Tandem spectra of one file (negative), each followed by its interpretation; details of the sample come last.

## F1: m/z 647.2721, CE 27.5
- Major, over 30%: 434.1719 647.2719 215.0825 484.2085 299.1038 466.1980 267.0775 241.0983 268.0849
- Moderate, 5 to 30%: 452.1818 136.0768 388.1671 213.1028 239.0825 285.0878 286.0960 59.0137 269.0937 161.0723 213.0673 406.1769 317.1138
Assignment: Small ions: 136.0768 C8H10NO-, 59.0137 C2H3O2-. No confident formula. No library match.

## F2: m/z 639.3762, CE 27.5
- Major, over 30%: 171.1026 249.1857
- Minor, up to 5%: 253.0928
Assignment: Small ions: 171.1026 C9H15O3-. Ranked ion formulas (unconfirmed): C35H51N4O7- 0.12. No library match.

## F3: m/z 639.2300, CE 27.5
- Major, over 30%: 133.0143 [C4H5O5-] 163.0401 [C9H7O3-]
- Moderate, 5 to 30%: 59.0138 [C2H3O2-] 115.0037 [C4H3O4-] 119.0503 [C8H7O-] 195.0665 [C10H11O4-] 327.1231 165.0558 [C9H9O3-] 150.0324 [C8H6O3-•] 134.0176 391.1384 164.0440 149.0244 [C8H5O3-] 71.0137 [C3H3O2-] 359.0969 343.1180 369.1336 135.0458 [C8H7O2-] 120.0536 358.0916 178.0504 375.1448 [C20H23O7-]
Assignment: Best ion formula, uncertain: C30H39O15-. Estimated probability 0.84.

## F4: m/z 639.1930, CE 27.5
- Major, over 30%: 391.1398 [C20H23O8-] 343.1183 150.0323 [C8H6O3-•] 195.0662 [C10H11O4-] 165.0557 [C9H9O3-]
- Moderate, 5 to 30%: 151.0401 [C8H7O3-] 136.0531 [C8H8O2-•] 149.0242 [C8H5O3-] 595.2028 59.0138 [C2H3O2-] 311.0934 [C18H15O5-] 121.0297 [C7H5O2-] 181.0508 [C9H9O4-] 123.0457 [C7H7O2-] 283.0967 344.1205 392.1442
- Minor, up to 5%: 164.0477 122.0371 135.0450 [C8H7O2-] 133.0294 [C8H5O2-]
Assignment: Ion C29H35O16-, likely [M-H]- of C29H36O16; structure open. Estimated probability 0.85.

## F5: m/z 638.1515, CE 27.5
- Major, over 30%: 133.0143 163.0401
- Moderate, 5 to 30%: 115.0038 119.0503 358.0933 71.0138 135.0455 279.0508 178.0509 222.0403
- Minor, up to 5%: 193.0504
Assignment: Small ions: 115.0038 C4H3O4-, 71.0138 C3H3O2-. No confident formula. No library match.

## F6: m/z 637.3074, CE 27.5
- Major, over 30%: 389.2543 [C20H37O7-]
- Moderate, 5 to 30%: 153.0919 [C9H13O2-] 59.0138 [C2H3O2-] 390.2568 593.3161 371.2434
- Minor, up to 5%: 359.2441 [C19H35O6-]
Assignment: Ion C29H49O15-, likely [M-H]- of C29H50O15; structure open. Estimated probability 0.85.

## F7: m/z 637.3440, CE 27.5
- Major, over 30%: 341.1090 [C12H21O11-] 89.0245 [C3H5O3-] 59.0139 [C2H3O2-]
- Moderate, 5 to 30%: 71.0136 [C3H3O2-] 113.0248 [C5H5O3-] 101.0244 [C4H5O3-] 161.0243 [C9H5O3-] 135.0453 [C8H7O2-] 61.9883 179.0563 [C6H11O6-] 119.0350 [C4H7O4-] 475.2694 253.2182 [C16H29O2-] 78.9589
- Minor, up to 5%: 143.0361 [C6H7O4-] 342.1131 323.0981 87.0084 [C3H3O3-] 152.9956
Assignment: Best ion formula, uncertain: C30H53O14-. Estimated probability 0.83.

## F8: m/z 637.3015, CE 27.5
- Major, over 30%: 637.3020 [precursor] 161.0245 [C9H5O3-] 135.0453 [C8H7O2-] 475.2699 [C27H39O7-] 133.0296 [C8H5O2-]
- Moderate, 5 to 30%: 179.0350 [C9H7O4-] 134.0375 [C8H6O2-•] 457.2601 [C27H37O6-] 137.0245 [C7H5O3-] 476.2732
Assignment: Best ion formula, uncertain: C36H45O10-. Estimated probability 0.70.

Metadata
Organism listed for the study: Adiantum capillus-veneris
Acquired on: Q Exactive
Dataset: Reference metabolome of Adiantum capillus-veneris, several tissues, redundant spectra removed
